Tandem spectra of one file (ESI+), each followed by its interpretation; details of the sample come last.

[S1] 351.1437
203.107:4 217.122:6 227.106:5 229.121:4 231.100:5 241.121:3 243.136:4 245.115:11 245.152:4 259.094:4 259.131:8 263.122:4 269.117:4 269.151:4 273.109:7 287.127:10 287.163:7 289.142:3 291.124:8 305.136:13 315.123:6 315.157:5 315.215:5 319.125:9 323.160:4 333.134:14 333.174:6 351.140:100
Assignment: C18H23O7+; most likely C18H22O7 as [M+H]+. No structure assigned. Estimated probability 0.88. RT = 287 s.
Fragment ions: m/z 351.140 C18H23O7+ precursor; m/z 305.136 C17H21O5+; m/z 289.142 C17H21O4+; m/z 287.127 C17H19O4+; m/z 269.117 C17H17O3+; m/z 259.131 C16H19O3+; m/z 259.094 C15H15O4+; m/z 245.152 C16H21O2+; m/z 245.115 C15H17O3+; m/z 243.136 C16H19O2+; m/z 241.121 C16H17O2+; m/z 231.100 C14H15O3+; m/z 229.121 C15H17O2+; m/z 227.106 C15H15O2+; m/z 217.122 C14H17O2+; m/z 203.107 C13H15O2+

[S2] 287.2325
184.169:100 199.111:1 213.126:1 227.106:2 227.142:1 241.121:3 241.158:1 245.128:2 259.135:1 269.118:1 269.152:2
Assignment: Best ion formula, uncertain: C15H31N2O3+. Class: Carboxylic acids and derivatives. Estimated probability 0.67. RT = 288 s.
Fragment ions: m/z 184.169 C11H22NO+
Ranked candidates for C15H30N2O3 [M+H]+: carboxymethyl-dimethyl-[3-(octanoylamino)propyl]azanium, CCCCCCCC(=O)NCCC[N+](C)(C)CC(=O)[O-] 0.49; none of these 0.51

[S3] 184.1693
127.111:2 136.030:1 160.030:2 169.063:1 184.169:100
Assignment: The ion is C11H22NO+. RT = 289 s

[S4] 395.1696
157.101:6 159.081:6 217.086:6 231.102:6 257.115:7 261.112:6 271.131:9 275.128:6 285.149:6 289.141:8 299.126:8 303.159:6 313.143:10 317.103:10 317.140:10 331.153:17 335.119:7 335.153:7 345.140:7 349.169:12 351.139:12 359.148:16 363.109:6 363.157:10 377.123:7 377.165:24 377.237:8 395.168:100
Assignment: C20H27O8+; most likely C20H26O8 as [M+H]+. No structure assigned. RT = 289 s

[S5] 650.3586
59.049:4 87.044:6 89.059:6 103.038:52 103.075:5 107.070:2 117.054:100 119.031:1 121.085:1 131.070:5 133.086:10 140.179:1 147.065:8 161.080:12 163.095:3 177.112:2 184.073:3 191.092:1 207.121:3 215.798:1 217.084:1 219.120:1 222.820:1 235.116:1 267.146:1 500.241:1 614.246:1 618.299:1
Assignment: [M+NH4]+ of C27H52O16, probably COC(=O)COCCOCCOCCOCCOCCOCCOCCOCCOCCOCCOCCOCC(=O)O. Class: Carboxylic acids and derivatives. Estimated probability 0.70. RT = 291 s.
Fragment ions: m/z 161.080 C7H13O4+; m/z 147.065 C6H11O4+; m/z 133.086 C6H13O3+; m/z 131.070 C6H11O3+; m/z 117.054 C5H9O3+; m/z 103.075 C5H11O2+; m/z 103.038 C4H7O3+; m/z 89.059 C4H9O2+; m/z 87.044 C4H7O2+; m/z 59.049 C3H7O+
Ranked candidates for C27H52O16 [M+NH4]+: COC(=O)COCCOCCOCCOCCOCCOCCOCCOCCOCCOCCOCCOCC(=O)O 0.70; none of these 0.30

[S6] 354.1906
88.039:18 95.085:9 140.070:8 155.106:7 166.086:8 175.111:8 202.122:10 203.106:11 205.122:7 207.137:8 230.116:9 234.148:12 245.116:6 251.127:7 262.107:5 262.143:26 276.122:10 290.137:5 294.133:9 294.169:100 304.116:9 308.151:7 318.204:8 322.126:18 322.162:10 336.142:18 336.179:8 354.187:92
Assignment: Losses from the precursor: C2H4O2 to 294.169. Candidate ion formulas, none certain: C18H28NO6+, score 0.85. The first would be C18H27NO6 as [M+H]+. Under C18H28NO6+: fragment formulas: 336.179 C18H26NO5+, 294.169 C16H24NO4+, 294.133 C15H20NO5+, 290.137 C16H20NO4+, 276.122 C15H18NO4+, 262.143 C15H20NO3+, 251.127 C14H19O4+, 245.116 C15H17O3+, 234.148 C14H20NO2+, 207.137 C13H19O2+, 205.122 C13H17O2+, 203.106 C13H15O2+, 202.122 C13H16NO+, 175.111 C12H15O+, 166.086 C9H12NO2+, 155.106 C9H15O2+, 140.070 C7H10NO2+, 95.085 C7H11+, 88.039 C3H6NO2+. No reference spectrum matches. RT = 292 s

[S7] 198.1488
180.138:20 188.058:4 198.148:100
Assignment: C11H20NO2+; most likely C11H19NO2 as [M+H]+. No structure assigned. Estimated probability 0.75. RT = 294 s.
Fragment ions: m/z 198.148 C11H20NO2+ precursor; m/z 180.138 C11H18NO+

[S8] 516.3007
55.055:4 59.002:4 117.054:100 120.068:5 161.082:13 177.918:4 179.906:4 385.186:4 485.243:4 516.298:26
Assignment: C22H46NO12+; most likely C22H42O12 as [M+NH4]+. No structure assigned. A better scan would help confirm this. Estimated probability 0.91. RT = 296 s.
Fragment ions: m/z 516.298 C22H46NO12+ precursor; m/z 117.054 C5H9O3+
Ranked candidates for C22H42O12 [M+NH4]+: CCOC(=O)CCOCCOCCOCCOCCOCCOCCOCCOCC(=O)OC 0.06; COC(=O)COCCOCCOCCOCCOCCOCCOCCOCCOCC(C)=O (in silico) 0.05; COC(=O)CCCOCCOCCOCCOCCOCCOCCOCCOCC(=O)OC (in silico) 0.03; none of these 0.86

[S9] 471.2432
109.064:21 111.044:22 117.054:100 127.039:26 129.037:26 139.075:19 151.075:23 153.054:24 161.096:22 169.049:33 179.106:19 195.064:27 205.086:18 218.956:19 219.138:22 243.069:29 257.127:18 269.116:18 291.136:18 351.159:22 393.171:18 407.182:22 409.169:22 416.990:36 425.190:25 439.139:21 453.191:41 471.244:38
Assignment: Best ion formula, uncertain: C20H39O12+. A better scan would help confirm this. RT = 296 s

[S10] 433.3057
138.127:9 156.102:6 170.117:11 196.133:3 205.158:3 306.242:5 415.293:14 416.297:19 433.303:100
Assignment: The ion is C25H41N2O4+. Estimated probability 0.99. RT = 297 s.
Fragment ions: m/z 433.303 C25H41N2O4+ precursor; m/z 415.293 C25H39N2O3+; m/z 306.242 C19H32NO2+; m/z 205.158 C14H21O+; m/z 196.133 C11H18NO2+; m/z 170.117 C9H16NO2+; m/z 156.102 C8H14NO2+; m/z 138.127 C9H16N+

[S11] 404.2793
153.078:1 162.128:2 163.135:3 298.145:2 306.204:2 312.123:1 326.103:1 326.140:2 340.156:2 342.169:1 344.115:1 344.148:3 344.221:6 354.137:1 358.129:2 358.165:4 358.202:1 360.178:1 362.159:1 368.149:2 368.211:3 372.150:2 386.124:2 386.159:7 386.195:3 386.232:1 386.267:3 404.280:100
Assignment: Best ion formula, uncertain: C24H38NO4+. RT = 298 s

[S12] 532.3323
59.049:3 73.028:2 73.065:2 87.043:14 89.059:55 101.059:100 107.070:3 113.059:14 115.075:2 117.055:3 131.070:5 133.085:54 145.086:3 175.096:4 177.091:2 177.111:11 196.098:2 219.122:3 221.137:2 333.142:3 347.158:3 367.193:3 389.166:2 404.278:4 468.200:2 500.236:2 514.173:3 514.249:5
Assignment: [M+NH4]+ of C23H46O12; best candidate, uncertain: CCOC(=O)CCOCCOCCOCCOCCOCCOCCOCCOCCOCCO. Estimated probability 0.62. RT = 299 s.
Fragment ions: m/z 177.111 C8H17O4+; m/z 133.085 C6H13O3+; m/z 131.070 C6H11O3+; m/z 113.059 C6H9O2+; m/z 101.059 C5H9O2+; m/z 89.059 C4H9O2+; m/z 87.043 C4H7O2+
Ranked candidates for C23H46O12 [M+NH4]+: CCOC(=O)CCOCCOCCOCCOCCOCCOCCOCCOCCOCCO 0.62; OCCOCCOCCOCCOCCOCCOCCOCCOCCOCCOCC1CO1 0.03; none of these 0.35

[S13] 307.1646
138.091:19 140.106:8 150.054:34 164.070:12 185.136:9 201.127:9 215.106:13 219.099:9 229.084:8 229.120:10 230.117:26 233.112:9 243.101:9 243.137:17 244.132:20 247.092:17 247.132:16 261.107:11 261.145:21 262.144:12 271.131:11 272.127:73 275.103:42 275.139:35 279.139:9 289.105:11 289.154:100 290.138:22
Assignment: Losses from the precursor: NH3 to 290.138, H2O + NH3 to 272.127. Fragments with one fitting formula: 140.106 C8H14NO+, 138.091 C8H12NO+. No confident formula. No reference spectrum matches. RT = 301 s

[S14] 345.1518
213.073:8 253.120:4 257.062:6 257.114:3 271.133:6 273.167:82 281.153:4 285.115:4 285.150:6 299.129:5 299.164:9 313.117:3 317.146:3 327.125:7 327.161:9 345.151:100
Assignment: Best ion formula, uncertain: C14H26NaO8+. A better scan would help confirm this. Estimated probability 0.76. RT = 301 s.
Fragment ions: m/z 345.151 C14H26NaO8+ precursor; m/z 273.167 C12H26NaO5+; m/z 257.062 C9H14NaO7+; m/z 213.073 C8H14NaO5+

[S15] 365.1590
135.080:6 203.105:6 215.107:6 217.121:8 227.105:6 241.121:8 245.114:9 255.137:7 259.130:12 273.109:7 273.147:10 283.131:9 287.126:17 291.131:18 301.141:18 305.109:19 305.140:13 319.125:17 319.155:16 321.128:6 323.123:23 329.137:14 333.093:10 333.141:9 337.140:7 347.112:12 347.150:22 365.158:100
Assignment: C19H25O7+; most likely C19H24O7 as [M+H]+. No structure assigned. RT = 303 s

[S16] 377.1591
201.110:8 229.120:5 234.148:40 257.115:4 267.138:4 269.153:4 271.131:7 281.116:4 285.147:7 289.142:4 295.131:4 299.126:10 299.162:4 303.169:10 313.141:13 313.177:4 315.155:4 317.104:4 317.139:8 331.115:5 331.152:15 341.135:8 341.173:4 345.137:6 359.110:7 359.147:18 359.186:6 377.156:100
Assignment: Losses from the precursor: H2O to 359.147, CH2O2 to 331.152, C2H6O to 331.115. No confident formula. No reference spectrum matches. RT = 303 s

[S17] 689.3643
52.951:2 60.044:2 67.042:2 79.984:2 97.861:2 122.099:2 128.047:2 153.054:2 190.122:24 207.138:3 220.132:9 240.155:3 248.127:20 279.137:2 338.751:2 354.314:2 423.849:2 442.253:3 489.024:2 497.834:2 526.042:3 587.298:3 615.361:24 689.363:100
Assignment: Losses from the precursor: C2H2O3 to 615.361. Fragments with one fitting formula: 153.054 C8H9O3+, 60.044 C2H6NO+. Candidate ion formulas, none certain: C36H53N2O11+, score 0.11. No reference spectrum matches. RT = 305 s

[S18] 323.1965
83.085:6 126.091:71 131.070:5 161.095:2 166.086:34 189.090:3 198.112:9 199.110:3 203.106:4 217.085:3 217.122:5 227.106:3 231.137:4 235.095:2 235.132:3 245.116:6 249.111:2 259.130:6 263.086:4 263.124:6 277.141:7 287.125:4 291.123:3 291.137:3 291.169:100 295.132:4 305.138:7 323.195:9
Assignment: The ion is C17H27N2O4+. A better scan would help confirm this. Estimated probability 0.94. RT = 308 s.
Fragment ions: m/z 323.195 C17H27N2O4+ precursor; m/z 291.169 C16H23N2O3+; m/z 245.116 C15H17O3+; m/z 217.122 C14H17O2+; m/z 198.112 C10H16NO3+; m/z 166.086 C9H12NO2+; m/z 131.070 C6H11O3+; m/z 126.091 C7H12NO+; m/z 83.085 C6H11+

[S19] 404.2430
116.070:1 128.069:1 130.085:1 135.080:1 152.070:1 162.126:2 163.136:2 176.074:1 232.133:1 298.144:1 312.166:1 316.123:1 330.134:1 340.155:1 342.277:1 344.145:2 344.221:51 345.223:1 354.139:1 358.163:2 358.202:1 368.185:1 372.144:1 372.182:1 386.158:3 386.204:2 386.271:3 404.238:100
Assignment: Losses from the precursor: C2H4O2 to 344.221. Candidate ion formulas, none certain: C23H34NO5+, score 0.23. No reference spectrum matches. RT = 310 s

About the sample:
Source given for the study: environmental samples
Acquired on: LTQ Orbitrap Elite
Sample: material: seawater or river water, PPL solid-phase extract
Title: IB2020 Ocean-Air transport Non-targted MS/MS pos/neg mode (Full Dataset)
